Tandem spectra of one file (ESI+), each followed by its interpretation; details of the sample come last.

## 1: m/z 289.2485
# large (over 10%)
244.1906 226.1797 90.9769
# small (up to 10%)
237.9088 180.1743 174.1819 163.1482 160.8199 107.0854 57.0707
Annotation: Best ion formula, uncertain: C15H33N2O3+. Estimated probability 0.50. Retention 169 s.
Peaks: 180.1743 C12H22N+; 226.1797 C13H24NO2+; 244.1906 C13H26NO3+

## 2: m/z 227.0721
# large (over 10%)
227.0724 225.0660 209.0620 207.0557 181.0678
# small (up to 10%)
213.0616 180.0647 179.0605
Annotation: Composition C13H9N2O2+; not identified further. The selected precursor is its M+2 isotope peak. Retention 161 s.

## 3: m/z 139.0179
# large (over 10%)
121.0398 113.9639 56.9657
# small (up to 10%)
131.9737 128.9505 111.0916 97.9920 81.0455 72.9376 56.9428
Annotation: Reads as calcium adduct ion (CaC4H7N2O+). Estimated probability 0.92. Retention 149 s.

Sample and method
Mass spectrometer: Q Exactive Focus
Preparation in this study: UHPLC-HRMS on a Q Exactive Focus in positive ionisation mode.
Method: UHPLC-HRMS Q Exactive Focus positive mode
Run type: pooled QC
Title: PA M1 PA14 dataset workshop material
